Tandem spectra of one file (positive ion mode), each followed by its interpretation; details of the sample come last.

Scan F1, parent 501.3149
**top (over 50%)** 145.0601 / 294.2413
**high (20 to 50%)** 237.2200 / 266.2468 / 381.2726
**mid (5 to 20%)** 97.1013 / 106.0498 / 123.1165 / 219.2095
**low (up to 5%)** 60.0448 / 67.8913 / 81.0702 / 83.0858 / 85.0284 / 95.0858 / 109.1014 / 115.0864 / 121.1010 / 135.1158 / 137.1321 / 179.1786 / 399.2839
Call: Main product ions: 294.2413 C18H32NO2+, 266.2468 C17H32NO+, 145.0601 C5H9N2O3+. C25H45N2O8+; most likely C25H44N2O8 as [M+H]+. No structure assigned. Elutes at 22.9 min.

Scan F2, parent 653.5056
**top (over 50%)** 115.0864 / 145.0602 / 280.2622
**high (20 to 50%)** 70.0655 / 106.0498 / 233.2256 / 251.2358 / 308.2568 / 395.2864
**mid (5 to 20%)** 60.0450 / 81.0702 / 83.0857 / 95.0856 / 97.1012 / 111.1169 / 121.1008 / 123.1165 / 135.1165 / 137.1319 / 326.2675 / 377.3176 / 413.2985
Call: Fragments: 280.2622 C18H34NO+, 145.0602 C5H9N2O3+, 115.0864 C5H11N2O+. [M+H]+ of C37H68N2O7; a weak lead is CC(C)CCCCCCCC=CCCC(=O)OC(CCCCCCCCCCCC(C)C)CC(=O)NCC(=O)NC(CO)C(=O)O or something close to it. Class: Carboxylic acids and derivatives. Elutes at 22.9 min.
Ranked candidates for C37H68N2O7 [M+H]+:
CC(C)CCCCCCCC=CCCC(=O)OC(CCCCCCCCCCCC(C)C)CC(=O)NCC(=O)NC(CO)C(=O)O: 26%
none of these: 74%

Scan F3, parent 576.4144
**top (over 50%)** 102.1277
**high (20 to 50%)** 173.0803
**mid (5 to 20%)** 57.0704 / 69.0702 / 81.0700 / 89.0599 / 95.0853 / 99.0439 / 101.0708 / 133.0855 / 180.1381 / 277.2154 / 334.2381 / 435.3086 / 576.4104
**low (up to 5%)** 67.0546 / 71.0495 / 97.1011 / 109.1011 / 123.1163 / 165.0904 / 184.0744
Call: By mass alone: 102.1277 C6H16N+, 95.0853 C7H11+, 89.0599 C4H9O2+. Possible markers: 89.0599 (polyethylene glycol unit). Elutes at 23.0 min.

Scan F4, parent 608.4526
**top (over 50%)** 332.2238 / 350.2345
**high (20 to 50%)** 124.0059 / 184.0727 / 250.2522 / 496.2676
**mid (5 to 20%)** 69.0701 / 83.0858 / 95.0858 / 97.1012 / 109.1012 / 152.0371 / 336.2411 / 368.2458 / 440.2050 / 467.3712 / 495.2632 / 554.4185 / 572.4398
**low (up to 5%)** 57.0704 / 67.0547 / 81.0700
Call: By mass alone: 109.1012 C8H13+, 95.0858 C7H11+, 83.0858 C6H11+. Elutes at 23.0 min.

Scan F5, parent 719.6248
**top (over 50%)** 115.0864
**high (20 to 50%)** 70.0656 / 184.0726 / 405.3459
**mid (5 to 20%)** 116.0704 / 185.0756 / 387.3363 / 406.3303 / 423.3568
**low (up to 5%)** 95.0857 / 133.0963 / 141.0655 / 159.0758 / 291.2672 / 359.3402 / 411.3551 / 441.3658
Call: By mass alone: 116.0704 C5H10NO2+, 115.0864 C5H11N2O+, 70.0656 C4H8N+. Possible markers: 70.0656 (proline immonium). Elutes at 23.0 min.

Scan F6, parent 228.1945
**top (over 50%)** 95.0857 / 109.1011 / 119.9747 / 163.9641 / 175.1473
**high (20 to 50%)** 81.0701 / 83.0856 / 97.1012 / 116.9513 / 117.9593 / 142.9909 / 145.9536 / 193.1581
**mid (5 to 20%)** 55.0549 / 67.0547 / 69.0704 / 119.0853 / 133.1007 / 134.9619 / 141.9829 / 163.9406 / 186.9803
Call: Mass differences fit H2O + NH3 to 193.1581. Composition C13H26NO2+; not identified further. Elutes at 23.1 min.

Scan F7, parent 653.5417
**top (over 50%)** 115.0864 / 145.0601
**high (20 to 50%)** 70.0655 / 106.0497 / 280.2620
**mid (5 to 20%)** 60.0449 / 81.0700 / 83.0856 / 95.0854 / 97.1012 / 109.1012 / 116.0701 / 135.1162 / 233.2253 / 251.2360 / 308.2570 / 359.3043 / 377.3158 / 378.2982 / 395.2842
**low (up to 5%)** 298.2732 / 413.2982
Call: C38H73N2O6+; most likely C38H72N2O6 as [M+H]+. No structure assigned. Elutes at 23.1 min.

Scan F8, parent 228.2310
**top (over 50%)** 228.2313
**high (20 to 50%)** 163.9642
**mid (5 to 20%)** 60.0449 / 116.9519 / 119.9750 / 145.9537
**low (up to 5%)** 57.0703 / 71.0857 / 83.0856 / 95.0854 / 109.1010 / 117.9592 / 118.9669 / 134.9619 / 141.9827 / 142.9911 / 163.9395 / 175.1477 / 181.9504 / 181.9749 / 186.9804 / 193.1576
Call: Composition C14H30NO+; not identified further. Elutes at 23.2 min.

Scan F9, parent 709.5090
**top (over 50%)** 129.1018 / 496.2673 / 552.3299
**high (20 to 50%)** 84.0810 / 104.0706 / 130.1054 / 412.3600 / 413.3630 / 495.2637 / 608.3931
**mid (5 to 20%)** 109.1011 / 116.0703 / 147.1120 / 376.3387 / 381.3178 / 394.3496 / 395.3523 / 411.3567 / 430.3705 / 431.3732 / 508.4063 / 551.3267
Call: By mass alone: 129.1018 C6H13N2O+, 104.0706 C4H10NO2+, 84.0810 C5H10N+. Possible markers: 84.0810 (lysine or pipecolate immonium). Elutes at 23.3 min.

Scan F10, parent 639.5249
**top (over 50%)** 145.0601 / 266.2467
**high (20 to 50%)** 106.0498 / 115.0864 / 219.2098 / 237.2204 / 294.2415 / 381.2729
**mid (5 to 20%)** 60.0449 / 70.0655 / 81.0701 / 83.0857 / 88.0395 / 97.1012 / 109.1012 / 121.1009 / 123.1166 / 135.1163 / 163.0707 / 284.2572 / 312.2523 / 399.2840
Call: C37H71N2O6+; most likely C37H70N2O6 as [M+H]+. No structure assigned. Class: Carboxylic acids and derivatives. This scan alone may not settle the call. Elutes at 23.3 min.

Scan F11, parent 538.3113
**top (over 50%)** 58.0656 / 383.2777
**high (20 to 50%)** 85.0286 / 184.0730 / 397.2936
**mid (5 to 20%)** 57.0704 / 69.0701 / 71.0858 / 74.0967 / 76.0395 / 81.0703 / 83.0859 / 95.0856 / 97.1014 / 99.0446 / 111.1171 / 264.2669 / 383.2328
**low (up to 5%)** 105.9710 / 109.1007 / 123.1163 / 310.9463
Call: Mass differences fit C2H8NO4P to 397.2936. Ion formula probably C25H49NO9P+. Class: Glycerophospholipids. Elutes at 23.3 min.

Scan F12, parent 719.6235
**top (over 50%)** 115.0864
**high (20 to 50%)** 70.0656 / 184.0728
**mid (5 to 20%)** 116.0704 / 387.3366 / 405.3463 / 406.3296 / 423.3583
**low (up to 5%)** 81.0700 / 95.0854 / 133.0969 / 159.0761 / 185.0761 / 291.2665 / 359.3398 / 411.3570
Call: By mass alone: 116.0704 C5H10NO2+, 115.0864 C5H11N2O+, 70.0656 C4H8N+. Possible markers: 70.0656 (proline immonium). Elutes at 23.4 min.

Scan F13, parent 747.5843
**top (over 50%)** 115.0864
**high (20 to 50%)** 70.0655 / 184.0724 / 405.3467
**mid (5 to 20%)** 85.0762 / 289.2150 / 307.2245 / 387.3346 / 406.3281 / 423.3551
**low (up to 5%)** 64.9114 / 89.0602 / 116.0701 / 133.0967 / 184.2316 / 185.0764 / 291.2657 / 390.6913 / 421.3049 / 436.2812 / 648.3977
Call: Main product ions: 405.3467 C25H45N2O2+, 289.2150 C19H29O2+, 115.0864 C5H11N2O+, 85.0762 C4H9N2+, 70.0655 C4H8N+. Ion formula probably C44H79N2O7+. Elutes at 23.4 min.

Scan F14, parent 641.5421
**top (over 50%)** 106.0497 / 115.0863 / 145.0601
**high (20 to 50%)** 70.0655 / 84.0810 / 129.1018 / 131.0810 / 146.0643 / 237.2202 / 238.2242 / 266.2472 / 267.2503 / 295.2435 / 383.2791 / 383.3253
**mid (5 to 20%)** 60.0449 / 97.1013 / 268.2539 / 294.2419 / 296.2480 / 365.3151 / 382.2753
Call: Peaks explained: 145.0601 C5H9N2O3+, 129.1018 C6H13N2O+, 115.0863 C5H11N2O+, 106.0497 C3H8NO3+. C37H73N2O6+; most likely C37H72N2O6 as [M+H]+. No structure assigned. Class: Carboxylic acids and derivatives. Elutes at 23.4 min.

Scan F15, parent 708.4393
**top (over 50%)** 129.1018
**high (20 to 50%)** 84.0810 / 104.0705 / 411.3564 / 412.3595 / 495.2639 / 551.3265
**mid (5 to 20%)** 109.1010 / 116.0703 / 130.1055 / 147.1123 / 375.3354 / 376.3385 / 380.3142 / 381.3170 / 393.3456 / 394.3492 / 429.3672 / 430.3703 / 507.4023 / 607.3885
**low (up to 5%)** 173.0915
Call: By mass alone: 129.1018 C6H13N2O+, 104.0705 C4H10NO2+, 84.0810 C5H10N+. Possible markers: 84.0810 (lysine or pipecolate immonium). Elutes at 23.4 min.

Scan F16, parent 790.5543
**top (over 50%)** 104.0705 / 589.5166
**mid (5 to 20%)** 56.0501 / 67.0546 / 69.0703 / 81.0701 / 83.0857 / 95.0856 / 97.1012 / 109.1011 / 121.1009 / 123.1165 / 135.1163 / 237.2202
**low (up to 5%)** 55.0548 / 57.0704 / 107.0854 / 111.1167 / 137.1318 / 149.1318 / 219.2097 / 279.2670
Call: Likely the lipid PS 36:1 (C42H80NO10P, [M+H]+). Elutes at 23.5 min.

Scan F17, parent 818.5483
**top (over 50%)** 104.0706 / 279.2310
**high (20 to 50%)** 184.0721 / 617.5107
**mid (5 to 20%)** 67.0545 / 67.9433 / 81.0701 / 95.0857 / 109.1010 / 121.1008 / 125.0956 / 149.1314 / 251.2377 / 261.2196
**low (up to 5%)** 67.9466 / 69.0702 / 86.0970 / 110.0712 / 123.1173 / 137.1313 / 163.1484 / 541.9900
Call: By mass alone: 104.0706 C4H10NO2+, 95.0857 C7H11+, 81.0701 C6H9+. Elutes at 23.5 min.

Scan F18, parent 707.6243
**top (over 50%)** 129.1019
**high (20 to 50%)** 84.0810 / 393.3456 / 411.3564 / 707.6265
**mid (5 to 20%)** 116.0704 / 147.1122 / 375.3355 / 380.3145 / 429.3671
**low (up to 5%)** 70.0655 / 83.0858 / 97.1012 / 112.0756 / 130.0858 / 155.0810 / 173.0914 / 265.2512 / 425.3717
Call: Ion formula probably C43H83N2O5+. Elutes at 23.6 min.

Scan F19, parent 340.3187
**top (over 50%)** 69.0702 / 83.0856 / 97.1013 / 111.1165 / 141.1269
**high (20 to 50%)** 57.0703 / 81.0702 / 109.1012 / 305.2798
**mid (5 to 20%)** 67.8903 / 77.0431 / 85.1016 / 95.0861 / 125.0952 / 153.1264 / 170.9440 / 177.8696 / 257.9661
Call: Peaks explained: 97.1013 C7H13+, 83.0856 C6H11+, 69.0702 C5H9+. Ion formula probably C21H42NO2+. Elutes at 23.6 min.

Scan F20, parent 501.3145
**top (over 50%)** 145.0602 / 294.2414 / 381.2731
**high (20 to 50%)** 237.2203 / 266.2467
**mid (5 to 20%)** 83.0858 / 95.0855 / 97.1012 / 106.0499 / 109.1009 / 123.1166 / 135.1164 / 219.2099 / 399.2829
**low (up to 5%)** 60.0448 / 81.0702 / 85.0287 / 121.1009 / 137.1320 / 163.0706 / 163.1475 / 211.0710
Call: Peaks explained: 381.2731 C21H37N2O4+, 294.2414 C18H32NO2+, 145.0602 C5H9N2O3+. C25H45N2O8+; most likely C25H44N2O8 as [M+H]+. No structure assigned. Elutes at 23.6 min.

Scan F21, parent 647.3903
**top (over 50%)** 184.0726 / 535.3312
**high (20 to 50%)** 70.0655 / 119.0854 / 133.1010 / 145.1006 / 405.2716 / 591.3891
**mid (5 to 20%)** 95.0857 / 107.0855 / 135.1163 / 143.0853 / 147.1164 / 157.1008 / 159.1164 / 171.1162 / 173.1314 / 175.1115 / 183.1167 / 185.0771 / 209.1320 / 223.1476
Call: By mass alone: 145.1006 C11H13+, 119.0854 C9H11+, 70.0655 C4H8N+. Possible markers: 70.0655 (proline immonium). Elutes at 23.6 min.

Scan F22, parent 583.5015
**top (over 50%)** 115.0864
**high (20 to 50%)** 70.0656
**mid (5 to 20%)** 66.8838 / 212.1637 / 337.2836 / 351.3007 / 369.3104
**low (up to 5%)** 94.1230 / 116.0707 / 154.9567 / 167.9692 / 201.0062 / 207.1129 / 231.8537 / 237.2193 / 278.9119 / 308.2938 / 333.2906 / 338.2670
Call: Fragments: 369.3104 C21H41N2O3+, 351.3007 C21H39N2O2+, 337.2836 C20H37N2O2+, 212.1637 C12H22NO2+, 115.0864 C5H11N2O+, 70.0656 C4H8N+. [M+H]+ of C34H66N2O5; a weak lead is CCCCCCCCCCCCCCC(=O)OC(CCCCCC)CCCCCCC(=O)NC(CCCN)C(=O)O or something close to it. Class: Carboxylic acids and derivatives. Elutes at 23.7 min.
Ranked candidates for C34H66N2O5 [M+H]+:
CCCCCCCCCCCCCCC(=O)OC(CCCCCC)CCCCCCC(=O)NC(CCCN)C(=O)O: 15%
CCCCCCCCCCCC(CC(=O)NC(CCCN)C(=O)O)OC(=O)CCCCCCCCCCCC(C)C (in silico): 5%
none of these: 80%

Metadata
Organism or sample type: Erythrobacter vulgaris
Instrument: Q Exactive Plus
Preparation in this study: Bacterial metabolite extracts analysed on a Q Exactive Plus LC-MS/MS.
Setting: Wadden Sea isolate
Material: bacterial metabolite extract
Dataset: microbeMASST submission MPI Bremen
